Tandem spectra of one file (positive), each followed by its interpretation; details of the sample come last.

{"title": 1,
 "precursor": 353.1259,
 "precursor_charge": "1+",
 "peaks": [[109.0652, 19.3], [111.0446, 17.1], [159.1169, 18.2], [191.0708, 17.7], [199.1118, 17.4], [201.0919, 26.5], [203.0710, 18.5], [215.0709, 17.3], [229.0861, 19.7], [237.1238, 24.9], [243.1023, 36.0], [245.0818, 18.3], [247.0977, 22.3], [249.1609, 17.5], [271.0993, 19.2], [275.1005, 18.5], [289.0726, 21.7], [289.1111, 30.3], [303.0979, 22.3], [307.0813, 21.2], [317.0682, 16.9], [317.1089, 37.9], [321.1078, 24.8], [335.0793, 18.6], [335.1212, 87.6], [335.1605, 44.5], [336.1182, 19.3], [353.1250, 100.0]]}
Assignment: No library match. No confident formula. Losses from the precursor: CH2O2 + H2O to 289.1111. Small ions: 159.1169 C12H15+. RT = 167 s

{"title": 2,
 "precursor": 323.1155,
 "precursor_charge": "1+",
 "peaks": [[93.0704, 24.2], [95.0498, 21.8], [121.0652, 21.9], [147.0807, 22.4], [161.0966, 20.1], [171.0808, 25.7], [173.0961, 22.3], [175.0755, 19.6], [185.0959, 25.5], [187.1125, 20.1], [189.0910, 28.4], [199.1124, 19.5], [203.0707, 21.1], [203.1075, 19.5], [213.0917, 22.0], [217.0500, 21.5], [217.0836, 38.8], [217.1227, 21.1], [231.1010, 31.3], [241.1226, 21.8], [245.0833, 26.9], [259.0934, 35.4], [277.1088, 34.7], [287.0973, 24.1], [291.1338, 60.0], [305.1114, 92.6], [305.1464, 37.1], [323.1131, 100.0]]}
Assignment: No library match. No confident formula. Small ions: 95.0498 C6H7O+, 93.0704 C7H9+. RT = 177 s

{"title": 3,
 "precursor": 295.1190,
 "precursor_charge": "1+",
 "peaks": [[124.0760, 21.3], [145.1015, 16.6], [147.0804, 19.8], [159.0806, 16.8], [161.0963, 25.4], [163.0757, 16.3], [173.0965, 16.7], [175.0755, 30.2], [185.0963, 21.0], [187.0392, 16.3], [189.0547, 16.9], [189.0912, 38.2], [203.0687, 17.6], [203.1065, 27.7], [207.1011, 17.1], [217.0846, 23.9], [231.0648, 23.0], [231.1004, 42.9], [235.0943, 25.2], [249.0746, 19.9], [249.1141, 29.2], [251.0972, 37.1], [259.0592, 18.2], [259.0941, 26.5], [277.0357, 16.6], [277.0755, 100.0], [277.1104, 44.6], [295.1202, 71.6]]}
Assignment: The ion is C15H19O6+. A better scan would help confirm this. RT = 176 s

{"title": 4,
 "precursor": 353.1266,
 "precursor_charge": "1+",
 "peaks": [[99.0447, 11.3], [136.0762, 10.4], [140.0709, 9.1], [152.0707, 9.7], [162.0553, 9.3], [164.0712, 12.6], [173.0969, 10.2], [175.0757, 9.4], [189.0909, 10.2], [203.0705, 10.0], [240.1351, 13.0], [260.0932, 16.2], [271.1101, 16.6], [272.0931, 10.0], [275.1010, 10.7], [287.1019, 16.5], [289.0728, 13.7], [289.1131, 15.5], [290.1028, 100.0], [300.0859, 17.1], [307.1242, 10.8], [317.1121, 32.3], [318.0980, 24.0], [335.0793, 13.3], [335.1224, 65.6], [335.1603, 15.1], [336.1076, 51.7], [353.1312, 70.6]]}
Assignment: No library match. No confident formula. Small ions: 99.0447 C5H7O2+. RT = 162 s

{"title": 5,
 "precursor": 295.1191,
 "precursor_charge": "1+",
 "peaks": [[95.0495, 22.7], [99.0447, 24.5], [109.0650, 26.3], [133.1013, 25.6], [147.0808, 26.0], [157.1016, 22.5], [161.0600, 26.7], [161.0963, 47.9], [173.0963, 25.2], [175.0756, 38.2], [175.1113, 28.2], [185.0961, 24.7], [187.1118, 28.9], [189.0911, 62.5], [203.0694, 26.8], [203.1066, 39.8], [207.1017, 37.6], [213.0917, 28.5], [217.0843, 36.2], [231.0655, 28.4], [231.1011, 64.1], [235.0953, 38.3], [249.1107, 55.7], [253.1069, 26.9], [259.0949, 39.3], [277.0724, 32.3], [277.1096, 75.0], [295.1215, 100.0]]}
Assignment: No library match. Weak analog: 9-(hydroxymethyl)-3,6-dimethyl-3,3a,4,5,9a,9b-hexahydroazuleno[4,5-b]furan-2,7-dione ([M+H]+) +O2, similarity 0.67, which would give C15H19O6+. Formula candidates: C15H19O6+, score 0.60; C16H15N4O2+, score 0.39. If right, neutral C15H18O6, [M+H]+. Losses from the precursor: H2O to 277.1096. Small ions: 157.1016 C12H13+, 133.1013 C10H13+, 99.0447 C5H7O2+. RT = 182 s

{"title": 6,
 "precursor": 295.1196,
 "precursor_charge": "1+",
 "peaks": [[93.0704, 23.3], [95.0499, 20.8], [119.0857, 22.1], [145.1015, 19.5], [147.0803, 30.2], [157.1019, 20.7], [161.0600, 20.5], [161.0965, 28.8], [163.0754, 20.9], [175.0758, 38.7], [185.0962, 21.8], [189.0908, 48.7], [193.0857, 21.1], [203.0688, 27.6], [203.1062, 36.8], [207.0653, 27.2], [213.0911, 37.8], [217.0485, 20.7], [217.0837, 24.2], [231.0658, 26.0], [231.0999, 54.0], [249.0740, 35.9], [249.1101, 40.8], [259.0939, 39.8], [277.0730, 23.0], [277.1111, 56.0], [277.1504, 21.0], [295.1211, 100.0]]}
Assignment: Probably not a sample metabolite as such: calcium adduct ion, CaC12H24O4Na+. RT = 172 s

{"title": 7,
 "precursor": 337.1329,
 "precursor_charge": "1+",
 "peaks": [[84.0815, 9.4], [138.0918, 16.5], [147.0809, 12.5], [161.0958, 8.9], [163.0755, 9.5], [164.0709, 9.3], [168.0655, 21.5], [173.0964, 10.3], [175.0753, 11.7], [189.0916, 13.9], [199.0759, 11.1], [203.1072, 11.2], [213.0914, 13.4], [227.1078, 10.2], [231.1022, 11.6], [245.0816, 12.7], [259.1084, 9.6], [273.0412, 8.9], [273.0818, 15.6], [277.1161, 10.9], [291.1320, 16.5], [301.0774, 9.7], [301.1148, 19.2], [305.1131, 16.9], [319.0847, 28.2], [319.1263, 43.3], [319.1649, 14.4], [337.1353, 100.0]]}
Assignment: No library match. No confident formula. Small ions: 84.0815 C5H10N+. RT = 167 s

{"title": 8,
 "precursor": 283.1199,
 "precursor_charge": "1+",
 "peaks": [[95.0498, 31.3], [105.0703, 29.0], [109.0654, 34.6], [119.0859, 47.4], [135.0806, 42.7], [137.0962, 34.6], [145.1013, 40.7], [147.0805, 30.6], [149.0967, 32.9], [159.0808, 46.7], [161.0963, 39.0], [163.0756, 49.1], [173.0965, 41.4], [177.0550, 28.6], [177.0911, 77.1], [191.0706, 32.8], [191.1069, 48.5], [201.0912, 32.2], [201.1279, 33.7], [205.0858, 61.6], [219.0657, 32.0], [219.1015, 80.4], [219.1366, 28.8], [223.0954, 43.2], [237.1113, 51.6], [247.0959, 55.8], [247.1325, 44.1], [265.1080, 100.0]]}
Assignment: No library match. Formula candidates: C15H15N4O2+, score 0.22. Small ions: 145.1013 C11H13+, 119.0859 C9H11+, 109.0654 C7H9O+. RT = 178 s

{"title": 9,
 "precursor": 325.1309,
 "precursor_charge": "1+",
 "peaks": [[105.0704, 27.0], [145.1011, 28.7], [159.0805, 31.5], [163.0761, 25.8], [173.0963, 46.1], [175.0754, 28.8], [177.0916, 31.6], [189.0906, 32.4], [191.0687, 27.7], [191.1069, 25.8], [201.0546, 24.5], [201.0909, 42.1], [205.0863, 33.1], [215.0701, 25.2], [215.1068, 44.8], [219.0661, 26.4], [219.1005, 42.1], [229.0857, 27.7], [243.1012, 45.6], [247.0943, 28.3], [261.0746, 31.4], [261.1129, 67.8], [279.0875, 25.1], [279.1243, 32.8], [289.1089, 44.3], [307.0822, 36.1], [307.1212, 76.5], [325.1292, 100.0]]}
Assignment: C16H21O7+; most likely C16H20O7 as [M+H]+. No structure assigned. RT = 176 s

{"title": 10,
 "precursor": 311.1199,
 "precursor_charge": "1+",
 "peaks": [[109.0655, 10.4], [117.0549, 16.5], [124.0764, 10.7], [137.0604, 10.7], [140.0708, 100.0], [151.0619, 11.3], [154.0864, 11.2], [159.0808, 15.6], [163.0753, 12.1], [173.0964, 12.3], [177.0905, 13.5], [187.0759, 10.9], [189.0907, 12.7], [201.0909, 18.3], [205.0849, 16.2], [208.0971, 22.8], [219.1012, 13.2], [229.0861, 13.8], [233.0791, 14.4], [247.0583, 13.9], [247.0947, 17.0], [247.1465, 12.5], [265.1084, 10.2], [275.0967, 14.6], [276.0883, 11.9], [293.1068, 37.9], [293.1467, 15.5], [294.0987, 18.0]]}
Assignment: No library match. No confident formula. Small ions: 117.0549 C5H9O3+, 109.0655 C7H9O+. RT = 167 s

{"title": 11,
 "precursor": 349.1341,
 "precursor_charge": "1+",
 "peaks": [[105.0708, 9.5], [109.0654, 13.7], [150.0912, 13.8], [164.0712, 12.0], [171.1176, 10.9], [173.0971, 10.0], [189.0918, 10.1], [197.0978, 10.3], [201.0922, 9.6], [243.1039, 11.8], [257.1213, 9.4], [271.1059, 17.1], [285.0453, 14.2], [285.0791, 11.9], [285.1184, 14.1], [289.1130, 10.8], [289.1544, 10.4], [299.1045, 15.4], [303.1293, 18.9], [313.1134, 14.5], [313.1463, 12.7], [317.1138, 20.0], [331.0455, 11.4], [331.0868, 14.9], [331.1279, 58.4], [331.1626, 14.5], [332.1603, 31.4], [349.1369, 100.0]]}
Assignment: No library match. No confident formula. Losses from the precursor: 2 H2O to 313.1134, CH2O2 to 303.1293, C2H4O2 to 289.1130, CH2O2 + H2O to 285.1184. Small ions: 171.1176 C13H15+, 109.0654 C7H9O+, 105.0708 C8H9+. RT = 184 s

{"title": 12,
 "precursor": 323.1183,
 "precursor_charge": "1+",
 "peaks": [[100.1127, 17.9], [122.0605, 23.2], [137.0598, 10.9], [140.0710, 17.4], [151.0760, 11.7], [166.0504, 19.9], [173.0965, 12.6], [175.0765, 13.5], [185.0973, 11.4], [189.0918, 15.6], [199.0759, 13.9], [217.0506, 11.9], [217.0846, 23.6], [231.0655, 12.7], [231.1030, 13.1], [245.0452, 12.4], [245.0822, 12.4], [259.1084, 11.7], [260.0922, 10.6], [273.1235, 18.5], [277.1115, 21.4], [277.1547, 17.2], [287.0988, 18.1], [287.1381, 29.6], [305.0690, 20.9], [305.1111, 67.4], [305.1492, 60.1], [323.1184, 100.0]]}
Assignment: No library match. No confident formula. Losses from the precursor: 2 H2O to 287.0988. Small ions: 100.1127 C6H14N+. RT = 163 s

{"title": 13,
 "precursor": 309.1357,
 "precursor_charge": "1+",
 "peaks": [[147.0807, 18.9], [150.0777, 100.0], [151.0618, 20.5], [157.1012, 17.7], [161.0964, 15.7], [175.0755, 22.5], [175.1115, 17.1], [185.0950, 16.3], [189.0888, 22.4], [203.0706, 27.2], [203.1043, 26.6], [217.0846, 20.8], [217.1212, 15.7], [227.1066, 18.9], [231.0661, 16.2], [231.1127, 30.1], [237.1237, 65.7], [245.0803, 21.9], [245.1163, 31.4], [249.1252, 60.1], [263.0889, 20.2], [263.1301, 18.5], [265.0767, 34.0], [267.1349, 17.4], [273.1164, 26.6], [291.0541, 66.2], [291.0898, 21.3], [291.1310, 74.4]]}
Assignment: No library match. No confident formula. Losses from the precursor: 2 H2O to 273.1164, CH2O2 to 263.1301. Small ions: 157.1012 C12H13+. RT = 182 s

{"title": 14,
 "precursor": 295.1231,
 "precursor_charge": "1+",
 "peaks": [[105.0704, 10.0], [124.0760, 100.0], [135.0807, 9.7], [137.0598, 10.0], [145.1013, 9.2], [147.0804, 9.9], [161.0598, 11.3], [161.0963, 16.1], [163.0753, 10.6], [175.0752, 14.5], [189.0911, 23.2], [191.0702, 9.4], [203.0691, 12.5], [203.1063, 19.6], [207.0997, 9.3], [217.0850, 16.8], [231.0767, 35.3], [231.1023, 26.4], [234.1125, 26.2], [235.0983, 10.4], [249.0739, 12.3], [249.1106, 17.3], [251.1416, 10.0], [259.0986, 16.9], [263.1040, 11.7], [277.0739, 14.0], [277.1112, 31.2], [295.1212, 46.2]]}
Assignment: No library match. No confident formula. Small ions: 105.0704 C8H9+. RT = 174 s

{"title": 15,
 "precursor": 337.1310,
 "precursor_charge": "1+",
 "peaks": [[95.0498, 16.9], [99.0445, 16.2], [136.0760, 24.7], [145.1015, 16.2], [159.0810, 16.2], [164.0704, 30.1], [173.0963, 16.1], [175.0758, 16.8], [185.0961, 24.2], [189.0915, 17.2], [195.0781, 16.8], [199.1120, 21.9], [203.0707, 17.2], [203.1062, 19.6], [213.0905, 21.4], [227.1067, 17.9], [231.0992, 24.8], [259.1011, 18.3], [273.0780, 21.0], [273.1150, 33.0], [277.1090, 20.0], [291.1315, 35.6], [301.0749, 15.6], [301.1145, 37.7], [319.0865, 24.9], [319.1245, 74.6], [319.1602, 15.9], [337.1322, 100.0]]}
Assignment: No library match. No confident formula. Losses from the precursor: CH2O2 + H2O to 273.1150. Small ions: 145.1015 C11H13+, 95.0498 C6H7O+. RT = 180 s

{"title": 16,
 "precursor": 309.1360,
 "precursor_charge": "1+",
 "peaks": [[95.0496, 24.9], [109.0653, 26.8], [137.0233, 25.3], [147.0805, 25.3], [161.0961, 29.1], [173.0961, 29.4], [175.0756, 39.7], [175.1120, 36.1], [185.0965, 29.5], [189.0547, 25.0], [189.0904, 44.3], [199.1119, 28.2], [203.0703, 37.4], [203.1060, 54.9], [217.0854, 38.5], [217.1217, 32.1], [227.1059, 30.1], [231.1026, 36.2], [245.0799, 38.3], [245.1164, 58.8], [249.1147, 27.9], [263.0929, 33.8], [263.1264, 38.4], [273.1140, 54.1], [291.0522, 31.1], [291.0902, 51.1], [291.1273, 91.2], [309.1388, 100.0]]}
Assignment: Probably not a sample metabolite as such: calcium adduct ion, CaC13H26O4Na+. RT = 184 s

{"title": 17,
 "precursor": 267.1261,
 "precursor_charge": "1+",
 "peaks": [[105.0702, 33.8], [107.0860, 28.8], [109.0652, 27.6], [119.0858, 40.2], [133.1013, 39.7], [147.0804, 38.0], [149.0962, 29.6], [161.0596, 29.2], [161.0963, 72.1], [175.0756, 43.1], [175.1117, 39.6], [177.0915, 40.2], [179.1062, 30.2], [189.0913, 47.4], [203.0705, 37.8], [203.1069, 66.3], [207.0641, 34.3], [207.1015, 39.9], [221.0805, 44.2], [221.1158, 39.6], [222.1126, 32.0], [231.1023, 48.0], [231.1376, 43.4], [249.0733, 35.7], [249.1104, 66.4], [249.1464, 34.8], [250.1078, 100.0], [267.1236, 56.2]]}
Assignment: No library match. No confident formula. Small ions: 133.1013 C10H13+, 119.0858 C9H11+, 105.0702 C8H9+. RT = 184 s

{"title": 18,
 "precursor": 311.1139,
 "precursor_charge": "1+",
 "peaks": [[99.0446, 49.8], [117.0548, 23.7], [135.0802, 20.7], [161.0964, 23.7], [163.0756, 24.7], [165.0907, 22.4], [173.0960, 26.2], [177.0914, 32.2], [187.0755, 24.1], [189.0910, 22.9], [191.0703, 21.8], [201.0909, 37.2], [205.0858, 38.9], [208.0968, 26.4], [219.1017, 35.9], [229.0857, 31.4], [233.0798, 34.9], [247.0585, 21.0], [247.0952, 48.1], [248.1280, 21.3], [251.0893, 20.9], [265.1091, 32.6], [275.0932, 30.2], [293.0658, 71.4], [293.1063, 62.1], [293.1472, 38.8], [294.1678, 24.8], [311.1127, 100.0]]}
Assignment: Assigned ions: 205.0858 C12H13O3+, 201.0909 C13H13O2+, 99.0446 C5H7O2+. Ion formula probably C15H19O7+. RT = 171 s

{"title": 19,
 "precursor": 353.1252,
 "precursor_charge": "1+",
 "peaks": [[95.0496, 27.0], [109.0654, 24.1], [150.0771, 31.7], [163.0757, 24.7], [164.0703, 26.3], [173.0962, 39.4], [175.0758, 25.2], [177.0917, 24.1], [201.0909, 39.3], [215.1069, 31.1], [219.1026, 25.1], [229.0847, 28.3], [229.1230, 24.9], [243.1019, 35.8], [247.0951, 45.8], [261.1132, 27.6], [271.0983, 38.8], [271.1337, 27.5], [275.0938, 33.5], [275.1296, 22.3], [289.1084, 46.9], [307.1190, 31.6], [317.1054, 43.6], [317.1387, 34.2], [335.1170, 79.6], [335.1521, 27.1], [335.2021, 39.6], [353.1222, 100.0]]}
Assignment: Probably not a sample metabolite as such: calcium adduct ion, CaC14H26O6Na+. RT = 179 s

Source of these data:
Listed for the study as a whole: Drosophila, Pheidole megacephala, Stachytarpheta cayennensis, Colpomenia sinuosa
MS platform: Q Exactive
Method: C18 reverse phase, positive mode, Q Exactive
Material: seawater dissolved organic matter
Latitude and longitude as deposited: 21.64 N, 158.06 W
Extract: methanol (100%)
Study: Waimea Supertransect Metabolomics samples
